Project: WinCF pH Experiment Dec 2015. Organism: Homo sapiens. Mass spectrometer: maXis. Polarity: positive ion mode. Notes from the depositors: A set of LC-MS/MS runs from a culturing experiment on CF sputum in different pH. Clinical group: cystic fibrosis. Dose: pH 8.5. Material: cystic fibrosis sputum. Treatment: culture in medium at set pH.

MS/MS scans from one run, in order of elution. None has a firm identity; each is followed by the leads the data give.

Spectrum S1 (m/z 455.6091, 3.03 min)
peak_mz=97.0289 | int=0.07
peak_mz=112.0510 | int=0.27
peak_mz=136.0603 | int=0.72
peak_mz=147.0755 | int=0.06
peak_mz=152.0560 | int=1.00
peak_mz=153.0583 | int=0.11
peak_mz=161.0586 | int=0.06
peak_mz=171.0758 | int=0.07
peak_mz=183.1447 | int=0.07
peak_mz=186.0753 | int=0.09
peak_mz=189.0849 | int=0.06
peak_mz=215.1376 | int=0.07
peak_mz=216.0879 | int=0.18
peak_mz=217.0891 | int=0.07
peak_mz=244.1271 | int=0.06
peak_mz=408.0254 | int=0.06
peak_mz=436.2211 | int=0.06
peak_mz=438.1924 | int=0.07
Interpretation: By mass alone: 147.0755 C5H11N2O3+, 97.0289 C5H5O2+.

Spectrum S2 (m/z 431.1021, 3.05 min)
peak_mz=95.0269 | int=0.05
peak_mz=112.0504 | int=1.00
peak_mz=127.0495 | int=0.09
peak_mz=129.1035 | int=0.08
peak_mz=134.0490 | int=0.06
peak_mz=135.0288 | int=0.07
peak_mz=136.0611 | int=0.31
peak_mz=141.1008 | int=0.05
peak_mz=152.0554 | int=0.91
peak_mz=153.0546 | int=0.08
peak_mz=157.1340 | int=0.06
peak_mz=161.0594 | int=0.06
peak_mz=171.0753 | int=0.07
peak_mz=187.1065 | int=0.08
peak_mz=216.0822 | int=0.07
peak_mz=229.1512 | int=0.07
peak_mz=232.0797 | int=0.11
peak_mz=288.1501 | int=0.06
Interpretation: By mass alone: 171.0753 C7H11N2O3+, 157.1340 C8H17N2O+, 153.0546 C8H9O3+, 127.0495 C5H7N2O2+.

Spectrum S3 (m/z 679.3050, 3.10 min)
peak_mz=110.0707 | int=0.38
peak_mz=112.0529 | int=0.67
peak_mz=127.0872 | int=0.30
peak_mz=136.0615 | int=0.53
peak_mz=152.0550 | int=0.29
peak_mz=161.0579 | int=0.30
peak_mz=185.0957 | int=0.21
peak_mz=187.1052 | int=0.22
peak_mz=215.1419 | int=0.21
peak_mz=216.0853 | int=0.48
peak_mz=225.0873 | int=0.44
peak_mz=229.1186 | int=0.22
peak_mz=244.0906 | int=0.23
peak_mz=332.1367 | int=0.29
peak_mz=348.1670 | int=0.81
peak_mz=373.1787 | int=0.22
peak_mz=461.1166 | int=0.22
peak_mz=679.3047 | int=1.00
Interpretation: By mass alone: 127.0872 C6H11N2O+.

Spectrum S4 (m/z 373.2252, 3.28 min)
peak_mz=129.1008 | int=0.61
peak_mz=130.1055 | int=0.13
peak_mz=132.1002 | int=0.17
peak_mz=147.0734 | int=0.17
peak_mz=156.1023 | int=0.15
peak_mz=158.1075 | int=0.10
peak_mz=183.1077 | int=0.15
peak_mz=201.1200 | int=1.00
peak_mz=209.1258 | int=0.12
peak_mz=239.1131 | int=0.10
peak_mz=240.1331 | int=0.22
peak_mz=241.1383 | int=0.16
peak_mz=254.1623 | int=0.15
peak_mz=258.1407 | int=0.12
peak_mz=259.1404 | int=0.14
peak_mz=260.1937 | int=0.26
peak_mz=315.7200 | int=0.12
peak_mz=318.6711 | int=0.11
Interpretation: By mass alone: 156.1023 C8H14NO2+.

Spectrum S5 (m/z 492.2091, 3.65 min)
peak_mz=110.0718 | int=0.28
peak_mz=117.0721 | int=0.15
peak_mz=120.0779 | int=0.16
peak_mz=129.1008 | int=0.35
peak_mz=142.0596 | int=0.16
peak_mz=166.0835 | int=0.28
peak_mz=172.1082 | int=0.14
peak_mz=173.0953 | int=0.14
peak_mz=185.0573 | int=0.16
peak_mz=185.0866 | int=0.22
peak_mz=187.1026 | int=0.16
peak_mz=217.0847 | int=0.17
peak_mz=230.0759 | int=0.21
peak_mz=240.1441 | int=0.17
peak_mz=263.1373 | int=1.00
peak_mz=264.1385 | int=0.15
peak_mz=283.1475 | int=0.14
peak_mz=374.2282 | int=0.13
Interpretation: By mass alone: 142.0596 C5H8N3O2+.

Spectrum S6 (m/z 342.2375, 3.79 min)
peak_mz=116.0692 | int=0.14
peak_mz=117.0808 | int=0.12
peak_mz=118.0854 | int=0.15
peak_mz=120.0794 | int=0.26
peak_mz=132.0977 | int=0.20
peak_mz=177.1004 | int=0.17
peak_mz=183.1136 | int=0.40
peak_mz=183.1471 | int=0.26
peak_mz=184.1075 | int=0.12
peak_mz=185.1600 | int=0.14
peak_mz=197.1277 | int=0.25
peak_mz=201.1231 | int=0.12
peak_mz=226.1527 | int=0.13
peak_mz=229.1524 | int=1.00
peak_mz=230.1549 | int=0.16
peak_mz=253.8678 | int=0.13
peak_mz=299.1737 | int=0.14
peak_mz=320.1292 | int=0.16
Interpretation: By mass alone: 118.0854 C5H12NO2+, 116.0692 C5H10NO2+.

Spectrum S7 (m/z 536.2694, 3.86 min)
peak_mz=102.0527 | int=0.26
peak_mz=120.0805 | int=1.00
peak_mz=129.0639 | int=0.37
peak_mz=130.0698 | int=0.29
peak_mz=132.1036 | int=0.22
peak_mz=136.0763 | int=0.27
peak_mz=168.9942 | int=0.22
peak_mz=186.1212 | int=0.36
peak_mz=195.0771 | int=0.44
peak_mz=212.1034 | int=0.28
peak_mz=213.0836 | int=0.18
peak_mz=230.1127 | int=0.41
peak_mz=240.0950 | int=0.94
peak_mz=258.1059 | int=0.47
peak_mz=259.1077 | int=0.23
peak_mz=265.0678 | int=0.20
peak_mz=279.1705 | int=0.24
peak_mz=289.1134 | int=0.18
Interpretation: By mass alone: 136.0763 C8H10NO+, 120.0805 C8H10N+. Often a marker: 136.0763 (tyrosine immonium), 120.0805 (phenylalanine immonium); isomers are possible.

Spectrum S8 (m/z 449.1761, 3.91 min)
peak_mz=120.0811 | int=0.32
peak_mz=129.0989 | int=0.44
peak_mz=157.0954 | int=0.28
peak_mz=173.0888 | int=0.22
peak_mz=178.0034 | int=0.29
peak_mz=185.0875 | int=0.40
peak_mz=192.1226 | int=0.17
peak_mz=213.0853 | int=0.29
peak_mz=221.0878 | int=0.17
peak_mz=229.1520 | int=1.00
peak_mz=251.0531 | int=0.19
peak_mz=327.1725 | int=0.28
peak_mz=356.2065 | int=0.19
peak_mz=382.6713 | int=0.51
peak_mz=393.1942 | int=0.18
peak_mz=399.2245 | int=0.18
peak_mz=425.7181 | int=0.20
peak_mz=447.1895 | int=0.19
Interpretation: By mass alone: 120.0811 C8H10N+. Often a marker: 120.0811 (phenylalanine immonium); isomers are possible.
